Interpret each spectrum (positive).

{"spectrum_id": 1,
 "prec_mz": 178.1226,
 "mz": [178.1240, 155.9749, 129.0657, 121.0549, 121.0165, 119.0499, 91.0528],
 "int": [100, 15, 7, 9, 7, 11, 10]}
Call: Composition C11H16NO+; not identified further. Observed at 462 s.

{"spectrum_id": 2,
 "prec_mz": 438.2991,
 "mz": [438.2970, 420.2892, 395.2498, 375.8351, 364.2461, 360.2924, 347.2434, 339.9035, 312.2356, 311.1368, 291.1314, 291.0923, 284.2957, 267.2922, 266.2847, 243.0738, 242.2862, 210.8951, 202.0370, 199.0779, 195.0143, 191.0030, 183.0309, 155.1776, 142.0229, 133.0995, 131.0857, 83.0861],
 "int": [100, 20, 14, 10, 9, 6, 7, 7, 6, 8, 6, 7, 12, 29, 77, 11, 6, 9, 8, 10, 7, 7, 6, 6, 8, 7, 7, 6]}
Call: Likely the lipid LPE O-16:1 (C21H44NO6P, [M+H]+). This scan alone may not settle the call. Observed at 462 s.
Peaks: 83.0861 C6H11+; 131.0857 C10H11+; 266.2847 C18H36N+ loss of C3H9O6P; 284.2957 C18H38NO+ loss of C3H7O5P; 420.2892 C21H43NO5P+ loss of H2O; 438.2970 C21H45NO6P+ (precursor)

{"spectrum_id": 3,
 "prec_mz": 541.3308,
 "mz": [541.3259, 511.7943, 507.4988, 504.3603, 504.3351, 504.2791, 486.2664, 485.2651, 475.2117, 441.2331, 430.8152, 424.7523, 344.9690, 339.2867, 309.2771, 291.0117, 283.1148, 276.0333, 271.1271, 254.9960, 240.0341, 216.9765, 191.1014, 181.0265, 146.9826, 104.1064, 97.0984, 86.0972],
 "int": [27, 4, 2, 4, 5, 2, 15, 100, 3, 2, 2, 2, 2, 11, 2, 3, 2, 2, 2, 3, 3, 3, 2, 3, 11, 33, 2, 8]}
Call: Unassigned. Observed at 466 s.

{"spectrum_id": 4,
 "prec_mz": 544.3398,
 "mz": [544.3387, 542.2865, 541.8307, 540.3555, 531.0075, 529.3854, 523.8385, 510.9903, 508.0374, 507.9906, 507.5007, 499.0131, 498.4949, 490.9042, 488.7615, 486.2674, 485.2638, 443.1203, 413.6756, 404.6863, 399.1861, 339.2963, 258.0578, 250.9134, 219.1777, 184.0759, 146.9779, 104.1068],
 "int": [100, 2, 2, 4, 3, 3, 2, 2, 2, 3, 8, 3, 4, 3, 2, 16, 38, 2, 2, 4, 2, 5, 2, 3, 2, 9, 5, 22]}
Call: Likely the lipid LPC 18:1 (C26H52NO7P, [M+Na]+). This ion alone may not settle the call. Observed at 468 s.
Peaks: 104.1068 C5H14NO+; 184.0759 C12H10NO+; 485.2638 C23H43NaO7P+ loss of C3H9N; 544.3387 C26H52NNaO7P+ (precursor)

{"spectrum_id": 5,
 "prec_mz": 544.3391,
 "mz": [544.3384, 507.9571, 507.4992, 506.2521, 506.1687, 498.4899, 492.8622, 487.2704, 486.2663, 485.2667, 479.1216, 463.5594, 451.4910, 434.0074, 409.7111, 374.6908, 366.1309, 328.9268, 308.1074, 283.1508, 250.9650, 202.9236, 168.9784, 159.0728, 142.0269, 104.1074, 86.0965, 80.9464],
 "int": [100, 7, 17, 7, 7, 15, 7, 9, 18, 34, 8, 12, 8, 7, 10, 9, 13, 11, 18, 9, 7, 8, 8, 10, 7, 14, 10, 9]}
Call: Tentative composition C26H52NNaO7P+. This scan alone may not settle the call. Observed at 469 s.

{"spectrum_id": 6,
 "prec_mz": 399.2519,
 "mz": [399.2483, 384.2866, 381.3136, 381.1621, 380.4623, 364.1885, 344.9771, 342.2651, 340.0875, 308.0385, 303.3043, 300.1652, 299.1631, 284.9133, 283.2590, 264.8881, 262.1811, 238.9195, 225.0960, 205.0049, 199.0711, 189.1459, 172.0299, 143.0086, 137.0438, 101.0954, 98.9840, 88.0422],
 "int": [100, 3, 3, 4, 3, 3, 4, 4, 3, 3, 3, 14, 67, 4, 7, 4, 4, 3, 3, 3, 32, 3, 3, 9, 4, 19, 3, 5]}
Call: Tentatively Tri(butoxyethyl)phosphate, CCCCOCCOP(=O)(OCCOCCCC)OCCOCCCC (C18H39O7P, [M+H]+). This ion alone may not settle the call. Observed at 472 s.
Peaks: 98.9840 H4O4P+; 101.0954 C6H13O+; 299.1631 C12H28O6P+ loss of C6H12O; 399.2483 C18H40O7P+ (precursor)

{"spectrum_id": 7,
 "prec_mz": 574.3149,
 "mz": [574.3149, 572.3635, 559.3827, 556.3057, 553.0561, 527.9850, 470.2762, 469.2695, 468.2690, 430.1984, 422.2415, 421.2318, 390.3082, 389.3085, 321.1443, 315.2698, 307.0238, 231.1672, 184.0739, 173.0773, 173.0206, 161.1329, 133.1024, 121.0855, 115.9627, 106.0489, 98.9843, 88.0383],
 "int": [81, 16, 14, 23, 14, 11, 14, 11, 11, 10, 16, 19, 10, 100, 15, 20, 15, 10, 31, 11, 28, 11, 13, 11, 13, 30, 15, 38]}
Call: Tentative composition C28H49NO9P+. Likely class: Glycerophospholipids. Observed at 472 s.
Peaks: 88.0383 C3H6NO2+; 98.9843 H4O4P+; 106.0489 C3H8NO3+; 121.0855 C5H13O3+; 161.1329 C12H17+; 173.0206 C3H10O6P+; 184.0739 C5H15NO4P+; 315.2698 C22H35O+; 321.1443 C14H26O6P+; 421.2318 C20H38O7P+ loss of C8H11NO2; 430.1984 C20H33NO7P+ loss of C8H16O2; 468.2690 C21H43NO8P+ loss of C7H6O; 469.2695 C25H42O6P+ loss of C3H7NO3; 556.3057 C28H47NO8P+ loss of H2O; 574.3149 C28H49NO9P+ (precursor)

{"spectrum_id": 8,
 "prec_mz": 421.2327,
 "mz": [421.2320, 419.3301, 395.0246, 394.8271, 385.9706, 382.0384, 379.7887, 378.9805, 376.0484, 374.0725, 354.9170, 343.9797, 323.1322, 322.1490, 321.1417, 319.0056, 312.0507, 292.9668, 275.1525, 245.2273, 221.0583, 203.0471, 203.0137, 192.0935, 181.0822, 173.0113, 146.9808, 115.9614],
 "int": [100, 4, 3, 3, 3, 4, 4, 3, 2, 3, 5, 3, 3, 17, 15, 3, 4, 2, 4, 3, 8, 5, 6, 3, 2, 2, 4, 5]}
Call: Tentatively Tri(butoxyethyl)phosphate, CCCCOCCOP(=O)(OCCOCCCC)OCCOCCCC (C18H39O7P, [M+Na]+). Observed at 472 s.

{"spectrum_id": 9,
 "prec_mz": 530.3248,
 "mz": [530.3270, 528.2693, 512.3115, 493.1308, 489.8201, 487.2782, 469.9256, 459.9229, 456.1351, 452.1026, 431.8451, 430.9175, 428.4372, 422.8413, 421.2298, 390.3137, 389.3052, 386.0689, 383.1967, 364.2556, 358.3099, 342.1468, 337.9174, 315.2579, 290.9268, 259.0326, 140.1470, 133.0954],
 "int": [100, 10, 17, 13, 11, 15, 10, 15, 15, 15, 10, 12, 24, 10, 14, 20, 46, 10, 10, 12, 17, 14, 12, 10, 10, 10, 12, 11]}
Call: Tentatively the lipid LPE 22:4 (C27H48NO7P, [M+H]+). Observed at 474 s.

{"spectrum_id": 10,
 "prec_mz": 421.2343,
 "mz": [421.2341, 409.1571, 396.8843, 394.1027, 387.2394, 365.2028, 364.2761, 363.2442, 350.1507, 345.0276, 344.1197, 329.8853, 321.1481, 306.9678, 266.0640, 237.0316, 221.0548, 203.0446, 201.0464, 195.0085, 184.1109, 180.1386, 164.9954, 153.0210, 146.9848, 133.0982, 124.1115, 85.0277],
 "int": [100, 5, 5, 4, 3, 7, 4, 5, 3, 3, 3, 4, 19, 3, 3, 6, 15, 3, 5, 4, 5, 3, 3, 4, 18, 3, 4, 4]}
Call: Tentative composition C18H39NaO7P+. Observed at 474 s.

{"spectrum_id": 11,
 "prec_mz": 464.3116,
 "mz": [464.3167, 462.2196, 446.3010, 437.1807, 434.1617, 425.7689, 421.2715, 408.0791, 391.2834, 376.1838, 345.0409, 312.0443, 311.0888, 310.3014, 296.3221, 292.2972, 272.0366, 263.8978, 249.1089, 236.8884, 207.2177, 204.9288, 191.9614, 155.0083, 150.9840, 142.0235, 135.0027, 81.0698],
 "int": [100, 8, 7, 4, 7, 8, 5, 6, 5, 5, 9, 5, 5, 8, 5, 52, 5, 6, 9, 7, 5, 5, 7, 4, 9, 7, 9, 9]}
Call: Tentative composition C23H47NO6P+. Observed at 475 s.

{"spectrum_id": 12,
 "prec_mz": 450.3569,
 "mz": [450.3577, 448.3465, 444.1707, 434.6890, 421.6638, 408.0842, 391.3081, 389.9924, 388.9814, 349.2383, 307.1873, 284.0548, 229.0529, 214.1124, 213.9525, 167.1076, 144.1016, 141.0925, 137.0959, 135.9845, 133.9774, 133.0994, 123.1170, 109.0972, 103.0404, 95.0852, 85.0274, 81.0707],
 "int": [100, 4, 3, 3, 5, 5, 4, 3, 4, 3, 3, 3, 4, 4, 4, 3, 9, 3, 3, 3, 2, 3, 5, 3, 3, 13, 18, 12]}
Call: Tentative composition C27H48NO4+. Observed at 476 s.

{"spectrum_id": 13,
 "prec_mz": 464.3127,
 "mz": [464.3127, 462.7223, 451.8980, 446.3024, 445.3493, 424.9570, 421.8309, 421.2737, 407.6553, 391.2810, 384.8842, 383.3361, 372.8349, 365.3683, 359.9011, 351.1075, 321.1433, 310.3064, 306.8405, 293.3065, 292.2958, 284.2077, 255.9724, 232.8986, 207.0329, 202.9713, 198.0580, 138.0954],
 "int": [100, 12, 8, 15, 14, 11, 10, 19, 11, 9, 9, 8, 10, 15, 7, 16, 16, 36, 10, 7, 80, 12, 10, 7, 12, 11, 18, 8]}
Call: Tentative composition C23H47NO6P+. Observed at 477 s.

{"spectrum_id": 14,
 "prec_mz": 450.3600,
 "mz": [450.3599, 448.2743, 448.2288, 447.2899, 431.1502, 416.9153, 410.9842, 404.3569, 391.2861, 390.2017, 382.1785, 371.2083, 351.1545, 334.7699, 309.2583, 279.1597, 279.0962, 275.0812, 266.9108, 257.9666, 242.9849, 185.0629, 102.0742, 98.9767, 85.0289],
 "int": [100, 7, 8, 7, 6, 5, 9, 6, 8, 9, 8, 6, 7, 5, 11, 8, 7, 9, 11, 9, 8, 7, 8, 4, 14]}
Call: Tentative composition C27H48NO4+. This scan alone may not settle the call. Observed at 479 s.

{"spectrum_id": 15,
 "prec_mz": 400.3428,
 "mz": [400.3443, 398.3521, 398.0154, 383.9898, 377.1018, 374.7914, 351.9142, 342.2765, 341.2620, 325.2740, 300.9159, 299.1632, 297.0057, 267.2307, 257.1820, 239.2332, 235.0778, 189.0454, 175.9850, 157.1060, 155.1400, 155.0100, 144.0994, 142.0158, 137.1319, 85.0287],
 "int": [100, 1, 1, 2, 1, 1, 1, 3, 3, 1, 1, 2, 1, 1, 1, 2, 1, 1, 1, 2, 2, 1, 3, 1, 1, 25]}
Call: Composition C23H46NO4+; not identified further. This scan alone may not settle the call. Observed at 480 s.
Peaks: 85.0287 C4H5O2+; 137.1319 C10H17+; 267.2307 C17H31O2+ loss of C6H15NO2; 400.3443 C23H46NO4+ (precursor)

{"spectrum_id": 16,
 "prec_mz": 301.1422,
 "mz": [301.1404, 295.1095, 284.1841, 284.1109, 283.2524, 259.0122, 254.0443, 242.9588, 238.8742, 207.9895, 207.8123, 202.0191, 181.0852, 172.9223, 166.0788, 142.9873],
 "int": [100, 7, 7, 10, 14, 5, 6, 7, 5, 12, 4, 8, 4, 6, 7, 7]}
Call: Tentative composition C16H22NaO4+. This ion alone may not settle the call. Observed at 484 s.

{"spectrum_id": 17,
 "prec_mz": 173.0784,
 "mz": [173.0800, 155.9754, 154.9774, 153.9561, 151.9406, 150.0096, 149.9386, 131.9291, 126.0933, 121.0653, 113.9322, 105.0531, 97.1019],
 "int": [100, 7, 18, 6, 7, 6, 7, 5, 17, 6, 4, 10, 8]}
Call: No annotation. Observed at 486 s.

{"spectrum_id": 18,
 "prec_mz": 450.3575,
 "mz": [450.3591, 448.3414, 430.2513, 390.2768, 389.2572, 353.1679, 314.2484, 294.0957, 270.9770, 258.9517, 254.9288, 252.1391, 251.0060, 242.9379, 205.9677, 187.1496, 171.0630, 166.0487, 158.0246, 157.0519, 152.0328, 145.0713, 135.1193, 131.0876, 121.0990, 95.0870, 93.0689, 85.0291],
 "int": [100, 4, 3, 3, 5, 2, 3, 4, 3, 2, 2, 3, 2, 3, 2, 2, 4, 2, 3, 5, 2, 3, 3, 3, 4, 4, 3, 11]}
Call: Tentative composition C27H48NO4+. Observed at 488 s.

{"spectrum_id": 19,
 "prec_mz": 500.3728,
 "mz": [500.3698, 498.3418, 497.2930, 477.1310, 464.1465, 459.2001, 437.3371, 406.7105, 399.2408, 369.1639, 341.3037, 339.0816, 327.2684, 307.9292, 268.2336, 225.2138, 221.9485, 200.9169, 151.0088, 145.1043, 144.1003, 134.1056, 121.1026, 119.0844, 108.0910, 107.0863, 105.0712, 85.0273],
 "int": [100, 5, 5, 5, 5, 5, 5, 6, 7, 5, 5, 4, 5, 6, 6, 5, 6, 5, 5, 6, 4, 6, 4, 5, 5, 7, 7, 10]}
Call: Tentative composition C31H50NO4+. Observed at 493 s.

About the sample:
Mass spectrometer: maXis
Run type: pooled QC
Data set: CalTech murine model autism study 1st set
